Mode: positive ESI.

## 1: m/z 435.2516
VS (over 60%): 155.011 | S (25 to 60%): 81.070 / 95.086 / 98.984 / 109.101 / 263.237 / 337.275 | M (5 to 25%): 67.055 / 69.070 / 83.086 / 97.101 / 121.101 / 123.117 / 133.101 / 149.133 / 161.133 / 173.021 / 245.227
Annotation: Tentatively the lipid LPA 18:2 (C21H39O7P, [M+H]+). Confidence 0.51. It comes off at 10.5 min.
Peak formulas, by exact mass: 337.275 C21H37O3+ loss of H3PO4; 263.237 C18H31O+; 245.227 C18H29+; 173.021 C3H10O6P+; 161.133 C12H17+; 155.011 C3H8O5P+; 149.133 C11H17+; 133.101 C10H13+; 123.117 C9H15+; 121.101 C9H13+; 109.101 C8H13+; 98.984 H4O4P+; 97.101 C7H13+; 95.086 C7H11+; 83.086 C6H11+; 81.070 C6H9+; 69.070 C5H9+; 67.055 C5H7+

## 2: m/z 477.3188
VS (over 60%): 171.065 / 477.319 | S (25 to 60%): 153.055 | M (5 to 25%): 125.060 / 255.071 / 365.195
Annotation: Likely formula C26H46O6 ([M+Na]+, ion C26H46NaO6+). This scan alone may not settle the call. Confidence 0.82. It comes off at 10.7 min.
Peak formulas, by exact mass: 477.319 C26H46NaO6+ (precursor); 365.195 C18H30NaO6+; 171.065 C8H11O4+; 153.055 C8H9O3+; 125.060 C7H9O2+

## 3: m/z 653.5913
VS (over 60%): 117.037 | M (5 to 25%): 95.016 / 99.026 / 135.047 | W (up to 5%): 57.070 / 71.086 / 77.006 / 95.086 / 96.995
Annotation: Formula candidates: C41H81O3S+ (score 0.18, explains 96%). It comes off at 10.3 min.

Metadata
Species: Mus musculus
Instrument: Q Exactive
Study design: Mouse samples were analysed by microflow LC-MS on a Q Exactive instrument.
Preparation in this study: Microflow LC on a Q Exactive.
Method: microflow LC, Q Exactive
Title: 07192021 samples QE data
Tags: mouse
Accession: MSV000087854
